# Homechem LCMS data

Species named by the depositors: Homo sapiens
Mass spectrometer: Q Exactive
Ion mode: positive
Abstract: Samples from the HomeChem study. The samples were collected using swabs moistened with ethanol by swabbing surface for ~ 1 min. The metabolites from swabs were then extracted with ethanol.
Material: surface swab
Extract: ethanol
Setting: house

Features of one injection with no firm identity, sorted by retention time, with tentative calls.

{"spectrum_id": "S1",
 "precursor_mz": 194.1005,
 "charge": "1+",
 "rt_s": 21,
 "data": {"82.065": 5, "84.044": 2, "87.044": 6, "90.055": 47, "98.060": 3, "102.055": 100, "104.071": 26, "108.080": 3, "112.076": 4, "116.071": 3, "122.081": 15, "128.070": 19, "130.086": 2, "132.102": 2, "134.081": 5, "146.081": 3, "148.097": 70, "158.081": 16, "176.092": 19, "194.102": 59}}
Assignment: Low-mass fragments fit 148.097 C6H14NO3+, 134.081 C5H12NO3+, 128.070 C6H10NO2+, 122.081 C4H12NO3+, 104.071 C4H10NO2+, 102.055 C4H8NO2+, 90.055 C3H8NO2+, 87.044 C4H7O2+, 82.065 C5H8N+. No confident formula. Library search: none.

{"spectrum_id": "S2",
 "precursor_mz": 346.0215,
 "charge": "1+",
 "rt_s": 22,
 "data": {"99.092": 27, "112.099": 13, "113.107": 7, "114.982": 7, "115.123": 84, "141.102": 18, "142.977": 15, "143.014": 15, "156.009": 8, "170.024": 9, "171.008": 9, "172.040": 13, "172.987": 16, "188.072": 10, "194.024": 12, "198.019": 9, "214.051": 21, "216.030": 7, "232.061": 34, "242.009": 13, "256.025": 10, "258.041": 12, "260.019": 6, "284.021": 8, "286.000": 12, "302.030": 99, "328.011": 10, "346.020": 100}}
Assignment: Precursor loses H2O to 328.011, C2H4O2 to 286.000. Low-mass fragments fit 141.102 C7H13N2O+, 115.123 C6H15N2+, 113.107 C6H13N2+, 99.092 C5H11N2+. No confident formula. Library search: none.

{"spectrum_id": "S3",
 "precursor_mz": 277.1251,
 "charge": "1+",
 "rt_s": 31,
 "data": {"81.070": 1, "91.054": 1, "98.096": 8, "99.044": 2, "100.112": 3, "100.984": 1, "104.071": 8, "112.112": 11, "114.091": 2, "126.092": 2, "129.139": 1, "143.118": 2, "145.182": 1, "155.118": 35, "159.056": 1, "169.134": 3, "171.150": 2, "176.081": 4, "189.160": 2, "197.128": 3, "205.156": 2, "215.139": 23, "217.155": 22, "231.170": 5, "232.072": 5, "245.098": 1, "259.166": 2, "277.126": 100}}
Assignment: Low-mass fragments fit 155.118 C8H15N2O+, 112.112 C7H14N+, 104.071 C4H10NO2+, 100.112 C6H14N+. No confident formula. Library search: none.

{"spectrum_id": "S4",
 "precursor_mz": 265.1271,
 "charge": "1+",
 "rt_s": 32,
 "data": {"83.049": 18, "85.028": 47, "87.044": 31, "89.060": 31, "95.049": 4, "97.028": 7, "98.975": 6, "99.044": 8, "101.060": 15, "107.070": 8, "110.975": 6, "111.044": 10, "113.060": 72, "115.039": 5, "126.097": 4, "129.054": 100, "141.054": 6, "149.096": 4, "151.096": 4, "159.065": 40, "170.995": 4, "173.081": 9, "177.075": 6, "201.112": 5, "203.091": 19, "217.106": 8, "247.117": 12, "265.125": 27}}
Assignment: Precursor loses H2O to 247.117. Ranked ion formulas (unconfirmed): C11H21O7+ (score 0.88, explains 94%). The first would be C11H20O7 as [M+H]+. If C11H21O7+: fragments: 247.117 C11H19O6+, 217.106 C10H17O5+, 203.091 C9H15O5+, 201.112 C10H17O4+, 177.075 C7H13O5+, 173.081 C8H13O4+, 159.065 C7H11O4+, 151.096 C6H15O4+, 141.054 C7H9O3+, 129.054 C6H9O3+, 115.039 C5H7O3+, 113.060 C6H9O2+, 111.044 C6H7O2+, 107.070 C4H11O3+, 101.060 C5H9O2+, 99.044 C5H7O2+, 97.028 C5H5O2+, 95.049 C6H7O+, 89.060 C4H9O2+, 87.044 C4H7O2+, 85.028 C4H5O2+, 83.049 C5H7O+. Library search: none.

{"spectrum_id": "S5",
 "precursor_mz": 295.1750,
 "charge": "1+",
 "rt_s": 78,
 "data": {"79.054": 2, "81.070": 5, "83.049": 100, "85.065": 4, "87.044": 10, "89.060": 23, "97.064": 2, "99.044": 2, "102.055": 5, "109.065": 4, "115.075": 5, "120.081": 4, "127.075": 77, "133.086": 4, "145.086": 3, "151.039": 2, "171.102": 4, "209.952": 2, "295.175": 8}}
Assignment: C13H27O7+; most likely C13H26O7 as [M+H]+. No structure assigned. (p = 0.72).
Assigned peaks: 295.175 C13H27O7+ (precursor); 133.086 C6H13O3+; 127.075 C7H11O2+; 115.075 C6H11O2+; 89.060 C4H9O2+; 87.044 C4H7O2+; 83.049 C5H7O+; 81.070 C6H9+

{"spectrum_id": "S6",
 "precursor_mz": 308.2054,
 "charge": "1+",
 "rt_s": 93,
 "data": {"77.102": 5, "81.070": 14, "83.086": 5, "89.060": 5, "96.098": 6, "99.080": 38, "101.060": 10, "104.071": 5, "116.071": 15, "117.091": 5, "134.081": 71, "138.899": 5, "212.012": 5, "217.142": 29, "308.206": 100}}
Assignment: Best ion formula, uncertain: C14H30NO6+. (p = 0.64).
Assigned peaks: 308.206 C14H30NO6+ (precursor); 217.142 C11H21O4+ loss of C3H9NO2; 134.081 C5H12NO3+; 117.091 C6H13O2+; 116.071 C5H10NO2+; 104.071 C4H10NO2+; 101.060 C5H9O2+; 99.080 C6H11O+; 89.060 C4H9O2+; 83.086 C6H11+; 81.070 C6H9+

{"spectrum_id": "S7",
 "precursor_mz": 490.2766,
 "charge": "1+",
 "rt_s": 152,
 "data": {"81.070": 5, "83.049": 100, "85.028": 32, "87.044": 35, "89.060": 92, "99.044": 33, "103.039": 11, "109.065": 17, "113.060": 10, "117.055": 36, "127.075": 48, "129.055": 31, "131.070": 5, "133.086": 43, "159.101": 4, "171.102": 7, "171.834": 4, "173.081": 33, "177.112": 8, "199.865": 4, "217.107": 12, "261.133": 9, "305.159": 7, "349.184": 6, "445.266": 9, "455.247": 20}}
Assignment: Low-mass fragments fit 171.102 C9H15O3+, 133.086 C6H13O3+, 129.055 C6H9O3+, 127.075 C7H11O2+, 117.055 C5H9O3+, 113.060 C6H9O2+, 109.065 C7H9O+, 103.039 C4H7O3+, 99.044 C5H7O2+, 89.060 C4H9O2+, 87.044 C4H7O2+, 85.028 C4H5O2+, 83.049 C5H7O+, 81.070 C6H9+. Ranked ion formulas (unconfirmed): C25H41NNaO7+ (score 0.15, explains 93%). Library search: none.

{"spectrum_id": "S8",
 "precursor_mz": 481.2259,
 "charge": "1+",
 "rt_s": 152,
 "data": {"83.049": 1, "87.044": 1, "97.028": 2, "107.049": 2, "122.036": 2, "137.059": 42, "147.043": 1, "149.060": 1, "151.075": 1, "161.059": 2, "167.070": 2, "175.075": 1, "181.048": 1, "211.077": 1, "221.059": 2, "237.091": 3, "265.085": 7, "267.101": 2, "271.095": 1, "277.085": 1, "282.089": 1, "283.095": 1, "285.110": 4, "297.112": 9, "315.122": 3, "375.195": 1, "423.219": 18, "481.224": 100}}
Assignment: Ranked ion formulas (unconfirmed): C26H33N4O3S+ (score 0.09, explains 95%). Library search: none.

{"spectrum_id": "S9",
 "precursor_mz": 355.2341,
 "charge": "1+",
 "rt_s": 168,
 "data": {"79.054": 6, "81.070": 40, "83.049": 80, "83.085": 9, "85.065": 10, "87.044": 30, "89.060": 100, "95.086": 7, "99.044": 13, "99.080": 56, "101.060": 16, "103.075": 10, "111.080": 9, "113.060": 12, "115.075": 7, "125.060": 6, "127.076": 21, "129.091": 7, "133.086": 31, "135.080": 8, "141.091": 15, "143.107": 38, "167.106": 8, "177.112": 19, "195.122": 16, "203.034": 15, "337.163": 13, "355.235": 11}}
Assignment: C16H35O8+; most likely C16H34O8 as [M+H]+. No structure assigned. This scan alone may not settle the call. (p = 0.77).
Assigned peaks: 355.235 C16H35O8+ (precursor); 195.122 C8H19O5+; 177.112 C8H17O4+; 167.106 C10H15O2+; 143.107 C8H15O2+; 141.091 C8H13O2+; 133.086 C6H13O3+; 129.091 C7H13O2+; 127.076 C7H11O2+; 125.060 C7H9O2+; 115.075 C6H11O2+; 113.060 C6H9O2+; 111.080 C7H11O+; 103.075 C5H11O2+; 101.060 C5H9O2+; 99.080 C6H11O+; 99.044 C5H7O2+; 95.086 C7H11+; 89.060 C4H9O2+; 87.044 C4H7O2+; 85.065 C5H9O+; 83.085 C6H11+; 83.049 C5H7O+; 81.070 C6H9+; 79.054 C6H7+
Possible structures for C16H34O8 [M+H]+ (probability): 0.11 CCC(CO)(COCCOCCO)COCCOCCOCCO (in silico); 0.89 none of these

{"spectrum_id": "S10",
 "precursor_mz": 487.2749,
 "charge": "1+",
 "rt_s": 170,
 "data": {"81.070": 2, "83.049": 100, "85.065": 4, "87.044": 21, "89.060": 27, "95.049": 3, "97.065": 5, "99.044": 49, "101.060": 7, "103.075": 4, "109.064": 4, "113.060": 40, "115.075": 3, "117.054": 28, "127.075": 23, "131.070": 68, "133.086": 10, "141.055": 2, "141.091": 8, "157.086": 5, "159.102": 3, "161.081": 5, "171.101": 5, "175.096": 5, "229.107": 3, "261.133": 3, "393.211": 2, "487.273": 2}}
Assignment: Ranked ion formulas (unconfirmed): C21H43O12+ (score 0.88, explains 100%). The first would be C21H42O12 as [M+H]+. If C21H43O12+: main product ions: 175.096 C8H15O4+, 171.101 C9H15O3+, 161.081 C7H13O4+, 157.086 C8H13O3+, 141.091 C8H13O2+, 133.086 C6H13O3+, 131.070 C6H11O3+, 127.075 C7H11O2+, 117.054 C5H9O3+, 113.060 C6H9O2+, 109.064 C7H9O+, 101.060 C5H9O2+, 99.044 C5H7O2+, 97.065 C6H9O+, 89.060 C4H9O2+, 87.044 C4H7O2+, 85.065 C5H9O+, 83.049 C5H7O+. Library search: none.

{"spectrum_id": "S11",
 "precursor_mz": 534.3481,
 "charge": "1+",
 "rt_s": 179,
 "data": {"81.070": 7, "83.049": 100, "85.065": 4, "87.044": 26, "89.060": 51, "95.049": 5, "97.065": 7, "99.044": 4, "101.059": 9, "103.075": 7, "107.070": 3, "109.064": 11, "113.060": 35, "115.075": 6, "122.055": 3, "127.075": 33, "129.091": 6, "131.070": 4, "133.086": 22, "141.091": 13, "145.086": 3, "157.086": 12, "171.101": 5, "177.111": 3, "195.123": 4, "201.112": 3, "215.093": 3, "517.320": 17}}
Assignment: [M+NH4]+ of C23H48O12, probably COCCOCCOCCOCCOCCOCCOCCOCCOCCOCCOCCO. This scan alone may not settle the call. (p = 0.71).
Assigned peaks: 517.320 C23H49O12+ loss of NH3; 171.101 C9H15O3+; 157.086 C8H13O3+; 141.091 C8H13O2+; 133.086 C6H13O3+; 131.070 C6H11O3+; 129.091 C7H13O2+; 127.075 C7H11O2+; 115.075 C6H11O2+; 113.060 C6H9O2+; 109.064 C7H9O+; 103.075 C5H11O2+ (piece *CCOCCOC); 101.059 C5H9O2+; 99.044 C5H7O2+; 97.065 C6H9O+; 95.049 C6H7O+; 89.060 C4H9O2+; 87.044 C4H7O2+; 83.049 C5H7O+; 81.070 C6H9+
Possible structures for C23H48O12 [M+NH4]+ (probability): 0.71 COCCOCCOCCOCCOCCOCCOCCOCCOCCOCCOCCO; 0.29 none of these

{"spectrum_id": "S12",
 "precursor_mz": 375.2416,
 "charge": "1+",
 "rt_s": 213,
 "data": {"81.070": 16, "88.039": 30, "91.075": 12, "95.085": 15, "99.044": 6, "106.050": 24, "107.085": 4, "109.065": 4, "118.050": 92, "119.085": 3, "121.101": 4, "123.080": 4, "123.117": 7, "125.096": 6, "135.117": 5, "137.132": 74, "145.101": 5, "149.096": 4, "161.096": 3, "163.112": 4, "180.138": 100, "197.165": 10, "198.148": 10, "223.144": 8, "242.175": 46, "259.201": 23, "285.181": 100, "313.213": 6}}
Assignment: Low-mass fragments fit 137.132 C10H17+, 123.117 C9H15+, 118.050 C4H8NO3+, 106.050 C3H8NO3+, 99.044 C5H7O2+, 95.085 C7H11+, 91.075 C4H11O2+, 88.039 C3H6NO2+, 81.070 C6H9+. No confident formula. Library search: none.

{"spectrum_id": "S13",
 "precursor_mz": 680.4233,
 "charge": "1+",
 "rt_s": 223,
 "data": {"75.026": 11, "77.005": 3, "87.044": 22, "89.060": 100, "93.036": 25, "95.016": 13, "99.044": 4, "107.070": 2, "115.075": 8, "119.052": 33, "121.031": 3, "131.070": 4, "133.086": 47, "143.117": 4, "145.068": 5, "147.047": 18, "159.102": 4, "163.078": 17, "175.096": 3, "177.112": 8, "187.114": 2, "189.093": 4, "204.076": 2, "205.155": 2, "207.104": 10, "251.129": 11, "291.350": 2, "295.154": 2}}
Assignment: Low-mass fragments fit 133.086 C6H13O3+, 115.075 C6H11O2+, 89.060 C4H9O2+, 87.044 C4H7O2+. No confident formula. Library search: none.

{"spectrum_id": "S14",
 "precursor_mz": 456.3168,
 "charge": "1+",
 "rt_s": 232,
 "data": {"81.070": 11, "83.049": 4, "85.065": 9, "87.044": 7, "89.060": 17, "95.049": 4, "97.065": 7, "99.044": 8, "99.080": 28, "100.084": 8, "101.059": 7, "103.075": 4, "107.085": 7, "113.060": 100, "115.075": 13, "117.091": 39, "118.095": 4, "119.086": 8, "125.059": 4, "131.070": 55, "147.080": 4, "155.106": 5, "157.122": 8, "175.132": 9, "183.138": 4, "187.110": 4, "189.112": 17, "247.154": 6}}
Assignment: C21H46NO9+; most likely C21H42O9 as [M+NH4]+. No structure assigned. This scan alone may not settle the call. (p = 0.81).
Assigned peaks: 247.154 C12H23O5+; 189.112 C9H17O4+; 183.138 C11H19O2+; 175.132 C9H19O3+; 157.122 C9H17O2+; 155.106 C9H15O2+; 131.070 C6H11O3+; 119.086 C9H11+; 117.091 C6H13O2+; 115.075 C6H11O2+; 113.060 C6H9O2+; 107.085 C8H11+; 103.075 C5H11O2+; 101.059 C5H9O2+; 99.080 C6H11O+; 99.044 C5H7O2+; 97.065 C6H9O+; 89.060 C4H9O2+; 87.044 C4H7O2+; 85.065 C5H9O+; 83.049 C5H7O+; 81.070 C6H9+

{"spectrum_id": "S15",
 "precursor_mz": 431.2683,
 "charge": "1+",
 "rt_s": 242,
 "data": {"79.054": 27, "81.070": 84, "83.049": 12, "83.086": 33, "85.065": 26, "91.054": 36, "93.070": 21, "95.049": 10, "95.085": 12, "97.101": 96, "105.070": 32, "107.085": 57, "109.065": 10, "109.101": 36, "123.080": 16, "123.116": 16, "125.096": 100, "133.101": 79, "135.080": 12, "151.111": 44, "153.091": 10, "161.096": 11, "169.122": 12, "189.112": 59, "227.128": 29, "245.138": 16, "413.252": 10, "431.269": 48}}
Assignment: Low-mass fragments fit 169.122 C10H17O2+, 151.111 C10H15O+, 133.101 C10H13+, 123.116 C9H15+, 109.101 C8H13+, 109.065 C7H9O+, 107.085 C8H11+, 105.070 C8H9+, 97.101 C7H13+, 95.085 C7H11+, 95.049 C6H7O+, 93.070 C7H9+, 91.054 C7H7+, 85.065 C5H9O+, 83.086 C6H11+, 83.049 C5H7O+, 81.070 C6H9+, 79.054 C6H7+. Ranked ion formulas (unconfirmed): C20H39N4O4S+ (score 0.35, explains 100%). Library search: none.
